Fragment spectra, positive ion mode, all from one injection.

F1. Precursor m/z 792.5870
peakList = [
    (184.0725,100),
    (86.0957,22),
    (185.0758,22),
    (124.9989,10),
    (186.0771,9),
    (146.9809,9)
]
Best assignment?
Probably PC O-38:6, C46H82NO7P, as [M+H]+. Estimated probability 0.88. Eluted at 14.0 min.
Peak assignments: 86.0957: C5H12N+; 124.9989: C2H6O4P+; 184.0725: C5H15NO4P+

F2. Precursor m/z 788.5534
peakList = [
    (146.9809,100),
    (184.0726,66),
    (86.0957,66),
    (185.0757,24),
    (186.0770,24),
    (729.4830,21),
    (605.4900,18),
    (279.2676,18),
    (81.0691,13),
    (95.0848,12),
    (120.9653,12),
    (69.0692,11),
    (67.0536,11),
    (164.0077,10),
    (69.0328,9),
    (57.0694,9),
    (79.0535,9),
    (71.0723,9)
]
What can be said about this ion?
Likely formula C44H80NO7P ([M+Na]+, ion C44H80NNaO7P+). Estimated probability 0.91. Eluted at 14.0 min.
Peak assignments: 57.0694: C4H9+; 67.0536: C5H7+; 69.0328: C4H5O+; 69.0692: C5H9+; 79.0535: C6H7+; 81.0691: C6H9+; 86.0957: C5H12N+; 95.0848: C7H11+; 146.9809: C2H5NaO4P+; 164.0077: C2H8NNaO4P+; 605.4900: C41H65O3+ (C3H15NNaO4P lost)

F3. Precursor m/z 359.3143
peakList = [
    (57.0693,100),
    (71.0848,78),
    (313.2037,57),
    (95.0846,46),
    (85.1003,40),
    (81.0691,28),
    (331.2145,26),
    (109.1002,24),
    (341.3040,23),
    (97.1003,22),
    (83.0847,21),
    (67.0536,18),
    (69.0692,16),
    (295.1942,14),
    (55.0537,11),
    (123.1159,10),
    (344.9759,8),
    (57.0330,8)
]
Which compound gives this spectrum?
Probably MG 18:0, C21H42O4, as [M+H]+. Estimated probability 0.84. Eluted at 14.1 min.
Peak assignments: 55.0537: C4H7+; 57.0330: C3H5O+; 57.0693: C4H9+; 67.0536: C5H7+; 69.0692: C5H9+; 71.0848: C5H11+; 81.0691: C6H9+; 83.0847: C6H11+; 85.1003: C6H13+; 95.0846: C7H11+; 97.1003: C7H13+; 109.1002: C8H13+; 123.1159: C9H15+

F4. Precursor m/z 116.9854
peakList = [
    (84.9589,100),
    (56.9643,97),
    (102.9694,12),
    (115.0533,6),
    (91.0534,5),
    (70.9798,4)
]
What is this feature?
Likely inorganic or metal-containing ion. Estimated probability 0.80. Eluted at 13.9 min.

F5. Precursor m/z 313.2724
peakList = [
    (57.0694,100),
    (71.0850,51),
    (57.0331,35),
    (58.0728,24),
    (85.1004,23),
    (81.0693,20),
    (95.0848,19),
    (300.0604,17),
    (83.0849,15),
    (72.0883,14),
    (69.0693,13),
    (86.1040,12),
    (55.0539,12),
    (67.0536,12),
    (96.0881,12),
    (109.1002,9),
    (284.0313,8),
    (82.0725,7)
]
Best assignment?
A weak lead: MG 16:0, C19H38O4, [M+H-H2O]+. Estimated probability 0.50. Eluted at 14.0 min.
Peak assignments: 55.0539: C4H7+; 57.0331: C3H5O+; 57.0694: C4H9+; 67.0536: C5H7+; 69.0693: C5H9+; 71.0850: C5H11+; 81.0693: C6H9+; 83.0849: C6H11+; 85.1004: C6H13+; 95.0848: C7H11+; 109.1002: C8H13+

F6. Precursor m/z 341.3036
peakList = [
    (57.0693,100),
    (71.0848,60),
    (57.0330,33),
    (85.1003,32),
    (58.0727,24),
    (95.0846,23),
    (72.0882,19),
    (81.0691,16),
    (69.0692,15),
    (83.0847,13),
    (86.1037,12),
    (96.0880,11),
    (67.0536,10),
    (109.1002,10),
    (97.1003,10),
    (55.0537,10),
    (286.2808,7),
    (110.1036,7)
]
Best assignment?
Probably MG 18:0, C21H42O4, as [M+H-H2O]+. Estimated probability 0.79. Eluted at 14.0 min.
Peak assignments: 55.0537: C4H7+; 57.0330: C3H5O+; 57.0693: C4H9+; 67.0536: C5H7+; 69.0692: C5H9+; 71.0848: C5H11+; 81.0691: C6H9+; 83.0847: C6H11+; 85.1003: C6H13+; 95.0846: C7H11+; 97.1003: C7H13+; 109.1002: C8H13+

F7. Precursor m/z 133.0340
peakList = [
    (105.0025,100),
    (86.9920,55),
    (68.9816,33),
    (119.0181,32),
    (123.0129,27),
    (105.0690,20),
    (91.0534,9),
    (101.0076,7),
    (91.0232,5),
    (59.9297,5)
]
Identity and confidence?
Likely magnesium adduct ion: MgC3H9O4+. Estimated probability 0.97. Eluted at 13.9 min.

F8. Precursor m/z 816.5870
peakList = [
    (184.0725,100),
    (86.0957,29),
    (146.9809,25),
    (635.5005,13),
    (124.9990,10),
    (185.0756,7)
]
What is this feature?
Ion formula probably C46H84NNaO7P+. Likely class: Glycerophospholipids. Estimated probability 0.57. Eluted at 14.0 min.
Peak assignments: 86.0957: C5H12N+; 146.9809: C2H5NaO4P+

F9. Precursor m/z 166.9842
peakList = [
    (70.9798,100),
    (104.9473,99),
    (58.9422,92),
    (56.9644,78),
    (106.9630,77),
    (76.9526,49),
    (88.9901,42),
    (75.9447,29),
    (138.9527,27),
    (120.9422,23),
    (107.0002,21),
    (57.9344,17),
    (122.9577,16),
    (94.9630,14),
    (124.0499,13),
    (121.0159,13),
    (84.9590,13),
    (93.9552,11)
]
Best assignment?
Likely inorganic or metal-containing ion. Estimated probability 0.80. Eluted at 14.0 min.

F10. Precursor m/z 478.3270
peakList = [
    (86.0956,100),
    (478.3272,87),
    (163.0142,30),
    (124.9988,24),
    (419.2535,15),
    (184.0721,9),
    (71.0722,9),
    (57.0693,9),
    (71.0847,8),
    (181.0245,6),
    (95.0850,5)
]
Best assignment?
A weak lead: LPC 16:0, C24H50NO7P, [M+H-H2O]+. Estimated probability 0.56. Eluted at 13.9 min.
Peak assignments: 57.0693: C4H9+; 71.0847: C5H11+; 86.0956: C5H12N+; 95.0850: C7H11+; 124.9988: C2H6O4P+; 163.0142: C5H8O4P+; 181.0245: C5H10O5P+; 184.0721: C5H15NO4P+; 419.2535: C21H40O6P+ (C3H9N lost); 478.3272: C24H49NO6P+ precursor

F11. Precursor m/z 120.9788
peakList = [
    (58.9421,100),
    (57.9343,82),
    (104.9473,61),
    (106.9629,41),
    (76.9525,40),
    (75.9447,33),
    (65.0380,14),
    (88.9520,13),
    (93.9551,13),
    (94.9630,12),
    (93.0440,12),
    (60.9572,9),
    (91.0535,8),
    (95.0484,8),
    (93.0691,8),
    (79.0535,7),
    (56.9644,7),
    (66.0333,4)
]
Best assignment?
Likely inorganic or metal-containing ion. Estimated probability 0.80. Eluted at 13.9 min.

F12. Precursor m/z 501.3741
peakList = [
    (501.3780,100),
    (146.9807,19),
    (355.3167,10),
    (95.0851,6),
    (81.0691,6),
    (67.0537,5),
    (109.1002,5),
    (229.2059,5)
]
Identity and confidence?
Likely siloxane background ion. A better scan would help confirm this. Estimated probability 0.93. Eluted at 13.9 min.

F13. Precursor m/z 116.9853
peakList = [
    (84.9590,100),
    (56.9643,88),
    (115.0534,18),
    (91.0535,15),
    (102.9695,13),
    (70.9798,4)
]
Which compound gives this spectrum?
Likely inorganic or metal-containing ion. Estimated probability 0.80. Eluted at 14.1 min.

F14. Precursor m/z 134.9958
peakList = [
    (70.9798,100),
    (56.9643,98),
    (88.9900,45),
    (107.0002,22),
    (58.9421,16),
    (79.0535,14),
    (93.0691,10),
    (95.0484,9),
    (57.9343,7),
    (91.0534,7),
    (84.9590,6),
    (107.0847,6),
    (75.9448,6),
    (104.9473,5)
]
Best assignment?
Likely calcium adduct ion: CaC2H7O4+. Estimated probability 0.93. Eluted at 13.9 min.

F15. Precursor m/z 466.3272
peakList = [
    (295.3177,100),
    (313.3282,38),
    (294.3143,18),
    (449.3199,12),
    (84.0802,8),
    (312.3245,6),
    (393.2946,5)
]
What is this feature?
Ion formula probably C23H49NO6P+. Much of the strong signal is not assigned to this ion. Eluted at 13.9 min.

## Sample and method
Source: Homo sapiens
Acquired on: Orbitrap Fusion Lumos
Group: suite 2 material B
Method: C18 HSS T3, positive mode
Extract: cold ethanol protein precipitation
Material: plasma (NIST RM 8231 suite)
Data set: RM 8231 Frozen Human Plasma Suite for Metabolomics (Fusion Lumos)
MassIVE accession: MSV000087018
